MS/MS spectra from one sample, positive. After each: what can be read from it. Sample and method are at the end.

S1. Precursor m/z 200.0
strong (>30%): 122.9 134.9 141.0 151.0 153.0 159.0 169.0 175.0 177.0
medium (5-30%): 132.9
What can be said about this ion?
Likely inorganic or metal-containing ion. This scan alone may not settle the call. tR 803 s.

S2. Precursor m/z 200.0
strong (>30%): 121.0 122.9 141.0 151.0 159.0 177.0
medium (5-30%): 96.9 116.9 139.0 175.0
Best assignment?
Likely inorganic or metal-containing ion. This scan alone may not settle the call. tR 806 s.

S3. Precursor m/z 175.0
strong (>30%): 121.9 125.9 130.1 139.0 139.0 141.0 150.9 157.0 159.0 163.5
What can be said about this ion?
Ion formula probably C2H7O5S2+. This scan alone may not settle the call. tR 818 s.

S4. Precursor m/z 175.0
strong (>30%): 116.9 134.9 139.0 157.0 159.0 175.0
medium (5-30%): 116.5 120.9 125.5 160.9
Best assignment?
Ion formula probably C2H7O5S2+. This scan alone may not settle the call. tR 822 s.

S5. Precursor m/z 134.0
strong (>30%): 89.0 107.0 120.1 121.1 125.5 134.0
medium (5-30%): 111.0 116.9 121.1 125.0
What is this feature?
Likely inorganic or metal-containing ion. This scan alone may not settle the call. tR 828 s.

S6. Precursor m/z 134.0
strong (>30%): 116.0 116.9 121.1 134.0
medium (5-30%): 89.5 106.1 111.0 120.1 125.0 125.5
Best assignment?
Likely inorganic or metal-containing ion. This scan alone may not settle the call. tR 831 s.

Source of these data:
Source: Homo sapiens
Instrument: maXis
Preparation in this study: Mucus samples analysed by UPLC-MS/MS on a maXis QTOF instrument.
This injection: material: sinus mucus
Project: CF sinusitis samples
Keywords: cystic fibrosis, sinusitis, sputum
